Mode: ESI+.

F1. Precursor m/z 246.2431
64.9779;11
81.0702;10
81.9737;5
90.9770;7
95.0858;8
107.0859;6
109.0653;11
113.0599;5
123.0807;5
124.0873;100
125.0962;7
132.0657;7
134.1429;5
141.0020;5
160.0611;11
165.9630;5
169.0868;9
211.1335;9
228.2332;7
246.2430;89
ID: No annotation. It comes off at 4.6 min.

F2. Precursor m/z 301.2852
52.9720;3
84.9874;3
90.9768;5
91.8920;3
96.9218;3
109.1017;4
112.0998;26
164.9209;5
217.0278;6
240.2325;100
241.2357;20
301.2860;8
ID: [M+H]+ of C17H36N2O2; probably lauramidopropyl dimethylamine oxide, CCCCCCCCCCCC(=O)NCCC[N+](C)(C)[O-] or a near isomer. Likely class: Fatty Acyls. It comes off at 5.0 min.
Structure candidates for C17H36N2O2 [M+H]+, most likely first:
- lauramidopropyl dimethylamine oxide, CCCCCCCCCCCC(=O)NCCC[N+](C)(C)[O-], p=0.73
- not listed, p=0.27
Peaks:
- 301.2860: C17H37N2O2+ (precursor)
- 240.2325: C15H30NO+ loss of C2H7NO

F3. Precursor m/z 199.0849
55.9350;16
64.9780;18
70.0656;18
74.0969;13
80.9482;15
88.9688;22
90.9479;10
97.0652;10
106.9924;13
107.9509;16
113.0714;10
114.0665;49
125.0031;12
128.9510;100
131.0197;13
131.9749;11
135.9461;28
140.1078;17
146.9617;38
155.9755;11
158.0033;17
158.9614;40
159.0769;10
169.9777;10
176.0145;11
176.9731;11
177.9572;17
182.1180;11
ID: The ion is C10H12N2NaO+. This ion alone may not settle the call. Some main peaks are unassigned, so the spectrum may be mixed. It comes off at 0.9 min.

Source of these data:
Organism: Rattus norvegicus
Instrument: Q Exactive
Sex: male
Title: Nicotine Feeding Response Metabolomics
